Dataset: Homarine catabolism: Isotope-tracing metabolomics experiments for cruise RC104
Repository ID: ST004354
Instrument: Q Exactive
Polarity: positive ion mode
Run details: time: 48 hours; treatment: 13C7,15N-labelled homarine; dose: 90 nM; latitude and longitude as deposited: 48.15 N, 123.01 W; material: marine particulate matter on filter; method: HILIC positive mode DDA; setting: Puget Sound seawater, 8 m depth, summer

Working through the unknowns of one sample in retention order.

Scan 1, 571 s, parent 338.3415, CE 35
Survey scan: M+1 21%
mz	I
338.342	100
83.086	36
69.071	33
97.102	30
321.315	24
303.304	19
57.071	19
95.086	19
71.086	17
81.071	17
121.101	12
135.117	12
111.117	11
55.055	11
Ion C22H44NO+, likely [M+H]+ of C22H43NO; structure open. Likely class: Fatty Acyls. Confidence 0.94.
Annotated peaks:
  55.055 C4H7+
  57.071 C4H9+
  69.071 C5H9+
  71.086 C5H11+
  81.071 C6H9+
  83.086 C6H11+
  95.086 C7H11+
  97.102 C7H13+
  111.117 C8H15+
  121.101 C9H13+
  135.117 C10H15+
  321.315 C22H41O+ (NH3 lost)
  338.342 C22H44NO+ (precursor)

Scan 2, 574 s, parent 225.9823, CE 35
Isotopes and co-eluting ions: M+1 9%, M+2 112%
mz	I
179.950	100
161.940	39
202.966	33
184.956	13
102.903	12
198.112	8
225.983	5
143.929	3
Likely inorganic or metal-containing ion. Confidence 0.80.

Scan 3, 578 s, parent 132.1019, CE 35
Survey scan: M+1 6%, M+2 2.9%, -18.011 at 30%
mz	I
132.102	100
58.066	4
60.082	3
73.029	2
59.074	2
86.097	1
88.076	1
Likely Beta-alanine betaine, C[N+](C)(C)CCC(=O)[O-] or a close isomer (C6H13NO2, [M+H]+). Likely class: Organonitrogen compounds. Confidence 0.76.
Annotated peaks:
  58.066 C3H8N+ dimethyliminium
  60.082 C3H10N+ protonated trimethylamine
  73.029 C3H5O2+ (C3H9N lost)
  86.097 C5H12N+ (CH2O2 lost)
  88.076 C4H10NO+ (C2H4O lost)
  132.102 C6H14NO2+ (precursor)
Candidates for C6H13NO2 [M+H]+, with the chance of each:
  Beta-alanine betaine, C[N+](C)(C)CCC(=O)[O-] (0.76)
  something else (0.24)

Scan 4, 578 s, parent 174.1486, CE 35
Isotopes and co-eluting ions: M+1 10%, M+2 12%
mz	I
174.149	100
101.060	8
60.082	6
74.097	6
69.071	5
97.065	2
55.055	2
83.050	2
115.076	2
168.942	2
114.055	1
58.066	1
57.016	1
Ion C9H20NO2+, likely [M+H]+ of C9H19NO2; structure open. A better scan would help confirm this. Confidence 0.71.
Annotated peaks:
  55.055 C4H7+
  58.066 C3H8N+
  60.082 C3H10N+
  69.071 C5H9+
  74.097 C4H12N+
  83.050 C5H7O+ (C4H13NO lost)
  97.065 C6H9O+ (C3H11NO lost)
  101.060 C5H9O2+ (C4H11N lost)
  115.076 C6H11O2+ (C3H9N lost)
  174.149 C9H20NO2+ (precursor)
Candidates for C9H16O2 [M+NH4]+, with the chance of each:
  Prenyl isobutyrate, CC(C)=CCOC(=O)C(C)C (0.10)
  [(E)-2-methylbut-2-enyl] 2-methylpropanoate, CC=C(C)COC(=O)C(C)C (0.03)
  something else (0.87)

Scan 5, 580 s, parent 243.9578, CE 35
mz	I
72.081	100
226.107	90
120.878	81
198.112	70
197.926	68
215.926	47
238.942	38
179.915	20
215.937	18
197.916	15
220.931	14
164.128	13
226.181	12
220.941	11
Likely inorganic or metal-containing ion. Confidence 0.80. The spectrum may be mixed.

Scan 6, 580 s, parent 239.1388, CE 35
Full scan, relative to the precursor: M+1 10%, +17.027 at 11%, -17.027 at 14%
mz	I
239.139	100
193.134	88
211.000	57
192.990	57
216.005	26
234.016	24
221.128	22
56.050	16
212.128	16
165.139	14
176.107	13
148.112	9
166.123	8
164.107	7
Ion formula probably C12H19N2O3+. Confidence 0.71.
Annotated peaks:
  56.050 C3H6N+
  148.112 C10H14N+ (C2H5NO3 lost)
  164.107 C10H14NO+ (C2H5NO2 lost)
  165.139 C10H17N2+ (C2H2O3 lost)
  166.123 C10H16NO+ (C2H3NO2 lost)
  176.107 C11H14NO+ (CH5NO2 lost)
  193.134 C11H17N2O+ (CH2O2 lost)
  212.128 C11H18NO3+ (HCN lost)
  221.128 C12H17N2O2+ (H2O lost)
  239.139 C12H19N2O3+ (precursor)

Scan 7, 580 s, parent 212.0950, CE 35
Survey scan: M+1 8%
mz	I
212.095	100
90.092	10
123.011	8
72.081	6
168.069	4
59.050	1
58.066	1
Composition C7H18NO4S+; not identified further. Likely class: Organic sulfonic acids and derivatives. Confidence 1.00.
Annotated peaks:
  58.066 C3H8N+
  59.050 C3H7O+
  72.081 C4H10N+
  90.092 C4H12NO+
  123.011 C3H7O3S+ (C4H11NO lost)
  168.069 C5H14NO3S+ (C2H4O lost)
  212.095 C7H18NO4S+ (precursor)
Candidates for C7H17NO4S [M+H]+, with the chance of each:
  C[N+](C)(CCO)CCCS(=O)(=O)[O-] (0.30)
  something else (0.70)

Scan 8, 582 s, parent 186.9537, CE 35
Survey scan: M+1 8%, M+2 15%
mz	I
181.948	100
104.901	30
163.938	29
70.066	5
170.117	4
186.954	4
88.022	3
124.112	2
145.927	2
Likely inorganic or metal-containing ion. Confidence 0.80.
